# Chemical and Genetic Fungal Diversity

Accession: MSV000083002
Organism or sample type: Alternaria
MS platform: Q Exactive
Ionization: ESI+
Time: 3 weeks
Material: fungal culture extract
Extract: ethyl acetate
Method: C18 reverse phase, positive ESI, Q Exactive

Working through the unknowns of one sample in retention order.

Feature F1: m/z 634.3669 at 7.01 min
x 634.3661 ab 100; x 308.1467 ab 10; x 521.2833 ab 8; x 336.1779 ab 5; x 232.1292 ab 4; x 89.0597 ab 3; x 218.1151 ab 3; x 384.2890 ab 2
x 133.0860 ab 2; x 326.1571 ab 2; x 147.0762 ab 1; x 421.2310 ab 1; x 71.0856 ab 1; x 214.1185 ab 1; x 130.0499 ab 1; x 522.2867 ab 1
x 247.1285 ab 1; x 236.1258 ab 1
Tentatively CC1OC(=O)C(C(C)C)N(C)C(=O)C(C(C)C)OC(=O)C(C(C)C)N(C)C(=O)C(C(C)C)OC(=O)C(C(C)C)N(C)C1=O or a related isomer (C31H53N3O9, [M+Na]+). Estimated probability 0.50.
Candidates for C31H53N3O9 [M+Na]+, with the chance of each: CC1OC(=O)C(C(C)C)N(C)C(=O)C(C(C)C)OC(=O)C(C(C)C)N(C)C(=O)C(C(C)C)OC(=O)C(C(C)C)N(C)C1=O (0.13) | enniatin J1, CC(C)C1OC(=O)C(C(C)C)N(C)C(=O)C(C(C)C)OC(=O)C(C(C)C)N(C)C(=O)C(C(C)C)OC(=O)C(C)N(C)C1=O (0.06) | other (0.81)
Assigned peaks: 71.0856 C5H11+ | 130.0499 C5H8NO3+ | 147.0762 C5H11N2O3+ | 214.1185 C9H16N3O3+ | 218.1151 C11H17NNaO2+ | 232.1292 C9H18N3O4+ | 236.1258 C11H19NNaO3+ | 247.1285 C10H19N2O5+ | 308.1467 C14H23NNaO5+ | 421.2310 C20H34N2NaO6+ | 521.2833 C25H42N2NaO8+ | 634.3661 C31H53N3NaO9+ precursor

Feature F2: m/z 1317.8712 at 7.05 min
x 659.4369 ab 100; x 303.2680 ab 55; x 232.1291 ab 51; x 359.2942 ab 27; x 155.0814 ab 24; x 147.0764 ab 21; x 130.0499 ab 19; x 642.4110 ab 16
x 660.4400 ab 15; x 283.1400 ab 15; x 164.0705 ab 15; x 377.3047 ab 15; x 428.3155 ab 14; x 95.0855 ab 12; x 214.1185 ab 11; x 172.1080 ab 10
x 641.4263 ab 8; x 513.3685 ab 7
C72H117N8O14+; most likely C36H58N4O7 as [2M+H]+. No structure assigned. This ion alone may not settle the call. Estimated probability 0.71.
Assigned peaks: 95.0855 C7H11+ | 130.0499 C5H8NO3+ | 147.0764 C5H11N2O3+ | 155.0814 C7H11N2O2+ | 164.0705 C9H10NO2+ | 172.1080 C7H14N3O2+ | 214.1185 C9H16N3O3+ | 232.1291 C9H18N3O4+ | 303.2680 C21H35O+ | 359.2942 C24H39O2+ | 377.3047 C24H41O3+ | 428.3155 C27H42NO3+

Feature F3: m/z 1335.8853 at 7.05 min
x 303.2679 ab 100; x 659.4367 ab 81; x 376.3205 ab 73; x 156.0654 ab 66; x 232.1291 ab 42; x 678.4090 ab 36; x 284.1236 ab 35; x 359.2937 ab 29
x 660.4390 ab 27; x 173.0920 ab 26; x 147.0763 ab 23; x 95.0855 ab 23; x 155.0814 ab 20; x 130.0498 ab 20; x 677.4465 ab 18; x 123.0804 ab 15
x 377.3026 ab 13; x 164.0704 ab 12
Tentatively CCC(C)C1C(=O)OC(C(C)C)C(=O)N(C)C(CC(C)C)C(=O)OC(C(C)C)C(=O)N(C)C(C(C)C)C(=O)OC(C(C)C)C(=O)N1C or a related isomer (C35H61N3O9, [2M+H]+). This ion alone may not settle the call. Estimated probability 0.50.
Assigned peaks: 95.0855 C7H11+ | 123.0804 C8H11O+ | 130.0498 C5H8NO3+ | 147.0763 C5H11N2O3+ | 155.0814 C7H11N2O2+ | 156.0654 C7H10NO3+ | 164.0704 C9H10NO2+ | 173.0920 C7H13N2O3+ | 232.1291 C9H18N3O4+ | 284.1236 C12H18N3O5+ | 303.2679 C21H35O+ | 359.2937 C24H39O2+ | 376.3205 C24H42NO2+

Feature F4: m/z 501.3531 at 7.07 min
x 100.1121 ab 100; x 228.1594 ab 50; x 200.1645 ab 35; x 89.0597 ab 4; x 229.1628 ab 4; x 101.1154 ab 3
Tentative formulas, best first: C26H49N2O7+ (score 0.63, explains 85%). If C26H49N2O7+: assigned ions: 228.1594 C12H22NO3+, 200.1645 C11H22NO2+, 100.1121 C6H14N+.

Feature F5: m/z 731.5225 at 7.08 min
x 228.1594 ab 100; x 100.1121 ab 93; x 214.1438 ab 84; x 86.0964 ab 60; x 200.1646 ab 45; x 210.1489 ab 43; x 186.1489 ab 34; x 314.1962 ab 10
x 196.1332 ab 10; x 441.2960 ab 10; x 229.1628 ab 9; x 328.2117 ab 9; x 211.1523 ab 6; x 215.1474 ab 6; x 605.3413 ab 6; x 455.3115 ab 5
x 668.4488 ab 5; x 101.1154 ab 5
Low-mass fragments fit 100.1121 C6H14N+, 86.0964 C5H12N+. Commonly read as 86.0964 (leucine or isoleucine immonium), though other structures fit.

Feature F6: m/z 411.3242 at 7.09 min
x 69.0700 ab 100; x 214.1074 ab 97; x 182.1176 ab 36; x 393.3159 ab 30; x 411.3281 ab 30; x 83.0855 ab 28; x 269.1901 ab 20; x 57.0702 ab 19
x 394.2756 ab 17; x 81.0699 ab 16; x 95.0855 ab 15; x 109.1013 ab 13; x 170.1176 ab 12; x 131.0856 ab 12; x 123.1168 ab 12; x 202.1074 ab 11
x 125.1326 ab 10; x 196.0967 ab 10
Composition C28H43O2+; not identified further. A better scan would help confirm this. Estimated probability 0.92.
Assigned peaks: 57.0702 C4H9+ | 69.0700 C5H9+ | 81.0699 C6H9+ | 83.0855 C6H11+ | 95.0855 C7H11+ | 109.1013 C8H13+ | 123.1168 C9H15+ | 125.1326 C9H17+ | 131.0856 C10H11+ | 269.1901 C19H25O+ | 393.3159 C28H41O+ (loss of H2O) | 411.3281 C28H43O2+ precursor

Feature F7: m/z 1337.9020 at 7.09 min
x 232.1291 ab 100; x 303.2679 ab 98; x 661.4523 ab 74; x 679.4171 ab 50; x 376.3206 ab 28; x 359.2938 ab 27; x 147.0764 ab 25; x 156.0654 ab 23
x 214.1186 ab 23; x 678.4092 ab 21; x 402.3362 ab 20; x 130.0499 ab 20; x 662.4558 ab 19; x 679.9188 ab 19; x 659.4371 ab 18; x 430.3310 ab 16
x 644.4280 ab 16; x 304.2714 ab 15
Low-mass fragments fit 156.0654 C7H10NO3+, 147.0764 C5H11N2O3+, 130.0499 C5H8NO3+.

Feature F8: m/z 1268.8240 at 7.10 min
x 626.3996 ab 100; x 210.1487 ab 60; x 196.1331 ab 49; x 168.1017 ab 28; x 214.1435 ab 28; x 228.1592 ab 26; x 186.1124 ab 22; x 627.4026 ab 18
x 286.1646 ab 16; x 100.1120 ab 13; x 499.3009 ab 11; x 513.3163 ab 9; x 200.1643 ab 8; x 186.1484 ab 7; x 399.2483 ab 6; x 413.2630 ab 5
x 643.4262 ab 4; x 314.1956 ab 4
C64H114N7O18+; most likely C32H55N3O9 as [2M+NH4]+. No structure assigned. This ion alone may not settle the call. Estimated probability 0.92.
Assigned peaks: 100.1120 C6H14N+ | 168.1017 C9H14NO2+ | 186.1124 C9H16NO3+ | 186.1484 C10H20NO2+ | 196.1331 C11H18NO2+ | 200.1643 C11H22NO2+ | 210.1487 C12H20NO2+ | 214.1435 C11H20NO3+ | 228.1592 C12H22NO3+ | 286.1646 C14H24NO5+ | 314.1956 C16H28NO5+ | 399.2483 C20H35N2O6+
